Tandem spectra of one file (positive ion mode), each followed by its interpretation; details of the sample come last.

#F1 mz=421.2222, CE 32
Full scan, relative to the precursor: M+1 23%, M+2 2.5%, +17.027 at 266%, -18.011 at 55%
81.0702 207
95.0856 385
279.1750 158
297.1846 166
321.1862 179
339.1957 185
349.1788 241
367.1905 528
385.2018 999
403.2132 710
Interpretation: Neutral losses: 2 H2O to 385.2018, 3 H2O to 367.1905. Best ion formula, uncertain: C23H33O7+. RT 568 s.
Candidates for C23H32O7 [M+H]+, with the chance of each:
- Strophadogenin, CC12CCC3C(CCC4(O)CC(O)CCC34C=O)C1(O)CC(O)C2C1=CC(=O)OC1 (0.04)
- CC12CCC3C(CCC4(O)CC(O)CCC34C(=O)O)C1(O)CCC2C1=CC(=O)OC1 (0.03)
- CC12C(O)CC3C(CCC4(O)CC(O)CCC34C=O)C1(O)CCC2C1=CC(=O)OC1 (0.03)
- not listed (0.90)

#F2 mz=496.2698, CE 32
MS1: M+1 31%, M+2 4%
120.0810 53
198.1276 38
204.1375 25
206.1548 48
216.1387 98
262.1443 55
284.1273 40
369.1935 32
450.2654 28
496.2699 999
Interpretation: Neutral losses: CH2O2 to 450.2654. Best ion formula, uncertain: C29H38NO6+. RT 568 s.

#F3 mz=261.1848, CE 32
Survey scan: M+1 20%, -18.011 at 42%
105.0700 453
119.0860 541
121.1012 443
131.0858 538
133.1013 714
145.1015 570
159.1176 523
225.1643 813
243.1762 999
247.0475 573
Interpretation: Neutral losses: 2 H2O to 225.1643. By mass alone: 159.1176 C12H15+, 145.1015 C11H13+, 133.1013 C10H13+, 131.0858 C10H11+, 119.0860 C9H11+. Formula: undetermined. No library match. RT 567 s.

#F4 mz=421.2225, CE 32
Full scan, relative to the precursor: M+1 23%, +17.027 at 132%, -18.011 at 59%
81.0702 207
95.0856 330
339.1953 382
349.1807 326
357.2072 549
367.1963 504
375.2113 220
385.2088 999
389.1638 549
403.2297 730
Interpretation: Neutral losses: CH2O2 + H2O to 357.2072. By mass alone: 95.0856 C7H11+, 81.0702 C6H9+. Formula: undetermined. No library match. RT 574 s.

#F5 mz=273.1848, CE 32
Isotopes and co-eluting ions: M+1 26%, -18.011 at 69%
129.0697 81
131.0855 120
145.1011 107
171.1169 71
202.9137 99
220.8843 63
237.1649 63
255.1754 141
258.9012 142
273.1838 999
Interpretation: Neutral losses: H2O to 255.1754, 2 H2O to 237.1649. Assigned ions: 255.1754 C18H23O+, 145.1011 C11H13+, 131.0855 C10H11+. Composition C18H25O2+; not identified further. RT 568 s.

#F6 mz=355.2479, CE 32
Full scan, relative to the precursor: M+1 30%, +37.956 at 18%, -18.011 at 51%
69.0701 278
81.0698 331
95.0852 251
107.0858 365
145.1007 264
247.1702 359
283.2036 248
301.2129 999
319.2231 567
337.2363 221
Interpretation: By mass alone: 107.0858 C8H11+, 95.0852 C7H11+, 81.0698 C6H9+, 69.0701 C5H9+. Formula: undetermined. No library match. RT 574 s.

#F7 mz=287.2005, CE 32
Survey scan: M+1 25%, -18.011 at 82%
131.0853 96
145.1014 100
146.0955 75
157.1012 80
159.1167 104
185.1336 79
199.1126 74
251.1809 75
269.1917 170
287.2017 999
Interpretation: Fragments: 159.1167 C12H15+, 157.1012 C12H13+, 145.1014 C11H13+, 131.0853 C10H11+. Composition C19H27O2+; not identified further. RT 567 s.

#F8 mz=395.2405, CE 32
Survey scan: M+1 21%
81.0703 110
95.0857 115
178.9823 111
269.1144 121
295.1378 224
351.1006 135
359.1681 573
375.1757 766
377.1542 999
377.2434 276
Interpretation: By mass alone: 95.0857 C7H11+, 81.0703 C6H9+. Formula: undetermined. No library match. RT 574 s.

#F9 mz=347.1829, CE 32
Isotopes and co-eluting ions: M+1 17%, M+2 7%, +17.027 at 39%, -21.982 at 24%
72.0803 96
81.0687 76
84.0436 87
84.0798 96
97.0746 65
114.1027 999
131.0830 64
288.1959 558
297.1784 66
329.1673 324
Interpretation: By mass alone: 114.1027 C5H12N3+, 72.0803 C4H10N+. Formula: undetermined. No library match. RT 569 s.

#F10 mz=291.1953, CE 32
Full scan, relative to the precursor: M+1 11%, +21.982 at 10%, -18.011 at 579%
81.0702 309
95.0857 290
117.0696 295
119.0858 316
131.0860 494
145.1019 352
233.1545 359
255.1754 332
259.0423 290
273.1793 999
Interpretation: Neutral losses: 2 H2O to 255.1754. By mass alone: 145.1019 C11H13+, 131.0860 C10H11+, 119.0858 C9H11+, 117.0696 C9H9+, 81.0702 C6H9+. Formula: undetermined. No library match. RT 573 s.

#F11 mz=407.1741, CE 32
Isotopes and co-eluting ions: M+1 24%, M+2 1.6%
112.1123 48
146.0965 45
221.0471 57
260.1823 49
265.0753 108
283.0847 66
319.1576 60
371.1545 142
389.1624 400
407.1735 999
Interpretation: By mass alone: 146.0965 C10H12N+, 112.1123 C7H14N+. Formula: undetermined. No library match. RT 568 s.

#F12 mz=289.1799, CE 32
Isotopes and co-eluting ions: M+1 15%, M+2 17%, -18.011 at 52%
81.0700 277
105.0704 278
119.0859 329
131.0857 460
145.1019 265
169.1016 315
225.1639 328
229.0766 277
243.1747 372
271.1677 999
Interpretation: Neutral losses: CH2O2 to 243.1747, CH2O2 + H2O to 225.1639. By mass alone: 169.1016 C13H13+, 131.0857 C10H11+, 119.0859 C9H11+, 105.0704 C8H9+, 81.0700 C6H9+. Formula: undetermined. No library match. RT 569 s.

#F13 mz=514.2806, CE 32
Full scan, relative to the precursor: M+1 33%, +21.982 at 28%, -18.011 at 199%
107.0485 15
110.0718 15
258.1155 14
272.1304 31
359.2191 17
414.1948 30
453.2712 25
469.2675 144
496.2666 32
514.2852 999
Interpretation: By mass alone: 110.0718 C5H8N3+. Formula: undetermined. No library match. RT 571 s.

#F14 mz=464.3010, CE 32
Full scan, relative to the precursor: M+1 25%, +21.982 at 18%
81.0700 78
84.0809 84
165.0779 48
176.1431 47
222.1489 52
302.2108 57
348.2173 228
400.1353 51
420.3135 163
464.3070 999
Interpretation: By mass alone: 84.0809 C5H10N+, 81.0700 C6H9+. Commonly read as 84.0809 (lysine or pipecolate immonium), though other structures fit. Formula: undetermined. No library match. RT 570 s.

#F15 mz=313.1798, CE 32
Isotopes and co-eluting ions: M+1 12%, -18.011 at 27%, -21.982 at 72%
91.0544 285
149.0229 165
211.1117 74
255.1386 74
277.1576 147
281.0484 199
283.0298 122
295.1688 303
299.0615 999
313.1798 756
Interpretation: Neutral losses: H2O to 295.1688. By mass alone: 91.0544 C7H7+. Commonly read as 91.0544 (benzyl or tropylium), though other structures fit. Formula: undetermined. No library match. RT 571 s.

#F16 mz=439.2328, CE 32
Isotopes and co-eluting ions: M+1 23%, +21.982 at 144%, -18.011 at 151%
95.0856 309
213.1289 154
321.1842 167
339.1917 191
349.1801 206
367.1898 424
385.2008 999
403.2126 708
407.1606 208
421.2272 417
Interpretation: Neutral losses: 2 H2O to 403.2126, 3 H2O to 385.2008. Assigned ions: 403.2126 C23H31O6+, 385.2008 C23H29O5+, 367.1898 C23H27O4+. C23H35O8+; most likely C23H34O8 as [M+H]+. No structure assigned. RT 575 s.

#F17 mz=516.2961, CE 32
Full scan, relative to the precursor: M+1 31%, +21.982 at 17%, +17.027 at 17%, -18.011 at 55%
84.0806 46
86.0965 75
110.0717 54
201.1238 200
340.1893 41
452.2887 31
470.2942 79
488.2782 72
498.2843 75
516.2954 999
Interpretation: Composition C29H42NO7+; not identified further. A better scan would help confirm this. RT 569 s.

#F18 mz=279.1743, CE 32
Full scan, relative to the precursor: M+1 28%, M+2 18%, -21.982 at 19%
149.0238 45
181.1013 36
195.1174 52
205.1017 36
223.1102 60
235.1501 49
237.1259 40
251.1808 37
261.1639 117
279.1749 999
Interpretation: Neutral losses: H2O to 261.1639, CO to 251.1808. Peaks explained: 261.1639 C20H21+, 195.1174 C15H15+, 181.1013 C14H13+. A weak lead: FA 20:8, C20H24O2, [M+H-H2O]+. RT 575 s.

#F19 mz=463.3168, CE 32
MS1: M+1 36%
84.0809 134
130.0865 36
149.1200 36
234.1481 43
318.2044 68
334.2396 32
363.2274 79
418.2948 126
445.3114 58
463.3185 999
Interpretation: Neutral losses: CH3NO to 418.2948. Fragment formulas: 418.2948 C25H40NO4+, 363.2274 C20H31N2O4+, 84.0809 C5H10N+. Best ion formula, uncertain: C26H43N2O5+. RT 571 s.

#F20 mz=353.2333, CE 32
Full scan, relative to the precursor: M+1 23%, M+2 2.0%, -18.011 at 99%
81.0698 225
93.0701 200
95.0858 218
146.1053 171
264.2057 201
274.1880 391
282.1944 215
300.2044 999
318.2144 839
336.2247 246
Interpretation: By mass alone: 95.0858 C7H11+, 93.0701 C7H9+, 81.0698 C6H9+. Formula: undetermined. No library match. RT 575 s.

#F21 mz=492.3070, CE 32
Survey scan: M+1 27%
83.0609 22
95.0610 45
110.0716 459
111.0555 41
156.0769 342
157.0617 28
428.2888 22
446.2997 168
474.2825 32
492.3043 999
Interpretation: By mass alone: 156.0769 C6H10N3O2+, 111.0555 C5H7N2O+, 110.0716 C5H8N3+, 95.0610 C5H7N2+. Commonly read as 110.0716 (histidine immonium), though other structures fit. Formula: undetermined. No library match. RT 575 s.

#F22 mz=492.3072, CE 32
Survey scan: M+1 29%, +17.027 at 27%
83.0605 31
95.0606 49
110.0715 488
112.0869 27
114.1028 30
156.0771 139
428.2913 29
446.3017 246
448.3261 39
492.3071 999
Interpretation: Neutral losses: CH2O2 to 446.3017. Main product ions: 446.3017 C25H40N3O4+, 110.0715 C5H8N3+. C26H42N3O6+; most likely C26H41N3O6 as [M+H]+. No structure assigned. RT 570 s.
Candidates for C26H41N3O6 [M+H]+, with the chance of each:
- CCCCCC(O)C=CC1C(O)CC(=O)C1CCCCCCC(=O)NC(Cc1cnc[nH]1)C(=O)O (in silico) (0.13)
- CCCCCC(O)C=CC1C2CC(OO2)C1CCCCCCC(=O)NC(Cc1cnc[nH]1)C(=O)O (in silico) (0.03)
- not listed (0.84)

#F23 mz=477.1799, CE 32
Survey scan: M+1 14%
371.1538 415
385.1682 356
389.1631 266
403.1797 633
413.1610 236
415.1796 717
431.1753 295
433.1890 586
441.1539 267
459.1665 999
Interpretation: Neutral losses: CH2O2 to 431.1753, C2H2O3 to 403.1797. Formula: undetermined. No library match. RT 569 s.

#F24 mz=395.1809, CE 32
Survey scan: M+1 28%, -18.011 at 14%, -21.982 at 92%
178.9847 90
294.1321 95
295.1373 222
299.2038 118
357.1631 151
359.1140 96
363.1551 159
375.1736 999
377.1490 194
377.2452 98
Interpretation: Neutral losses: CH4O to 363.1551. Formula: undetermined. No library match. RT 568 s.

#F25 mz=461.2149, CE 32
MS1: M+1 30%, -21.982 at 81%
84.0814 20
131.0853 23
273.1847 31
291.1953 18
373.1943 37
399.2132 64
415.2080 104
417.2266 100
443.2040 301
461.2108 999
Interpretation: Neutral losses: H2O to 443.2040, CO2 to 417.2266. By mass alone: 131.0853 C10H11+, 84.0814 C5H10N+. Formula: undetermined. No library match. RT 574 s.

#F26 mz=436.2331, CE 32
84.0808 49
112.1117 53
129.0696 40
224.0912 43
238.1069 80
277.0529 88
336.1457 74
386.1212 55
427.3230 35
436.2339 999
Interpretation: Peaks explained: 336.1457 C17H22NO6+, 238.1069 C12H16NO4+, 112.1117 C7H14N+, 84.0808 C5H10N+. Best ion formula, uncertain: C23H34NO7+. The spectrum may be mixed. RT 571 s.
Candidates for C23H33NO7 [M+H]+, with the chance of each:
- COC1C2OC=CC2C(OC(C)C(=O)OCCN2CCCCC2)C2C(=O)C=C(C)OC12 (0.21)
- not listed (0.79)

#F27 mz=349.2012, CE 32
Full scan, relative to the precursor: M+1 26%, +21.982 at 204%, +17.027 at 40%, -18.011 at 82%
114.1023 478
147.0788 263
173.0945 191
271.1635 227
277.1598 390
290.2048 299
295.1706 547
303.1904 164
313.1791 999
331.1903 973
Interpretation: Neutral losses: H2O to 331.1903, 3 H2O to 295.1706. By mass alone: 114.1023 C5H12N3+. Formula: undetermined. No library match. RT 570 s.

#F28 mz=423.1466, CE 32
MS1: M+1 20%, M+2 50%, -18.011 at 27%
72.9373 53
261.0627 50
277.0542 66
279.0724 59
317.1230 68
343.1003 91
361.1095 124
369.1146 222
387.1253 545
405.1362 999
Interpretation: Neutral losses: H2O to 405.1362, 2 H2O to 387.1253, 3 H2O to 369.1146. Formula: undetermined. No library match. RT 570 s.

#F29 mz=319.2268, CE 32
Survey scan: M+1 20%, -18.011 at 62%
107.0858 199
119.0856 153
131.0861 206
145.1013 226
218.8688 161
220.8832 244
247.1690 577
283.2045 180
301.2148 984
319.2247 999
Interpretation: By mass alone: 145.1013 C11H13+, 131.0861 C10H11+, 119.0856 C9H11+, 107.0858 C8H11+. Formula: undetermined. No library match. RT 574 s.

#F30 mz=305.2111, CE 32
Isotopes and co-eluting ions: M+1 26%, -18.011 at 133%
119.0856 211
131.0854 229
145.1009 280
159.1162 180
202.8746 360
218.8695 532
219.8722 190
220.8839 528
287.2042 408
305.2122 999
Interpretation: Fragment formulas: 159.1162 C12H15+, 145.1009 C11H13+, 131.0854 C10H11+, 119.0856 C9H11+. Best ion formula, uncertain: C19H29O3+. RT 568 s.

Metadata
Species: Homo sapiens
Acquired on: Thermo Q Exactive HF-X Orbitrap
Preparation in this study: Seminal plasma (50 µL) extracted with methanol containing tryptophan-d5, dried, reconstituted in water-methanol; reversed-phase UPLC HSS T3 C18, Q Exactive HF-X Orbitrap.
This injection: material: seminal plasma; birth outcome: Live birth; clinical group: low semen quality; seminal quality: LSQ
Study: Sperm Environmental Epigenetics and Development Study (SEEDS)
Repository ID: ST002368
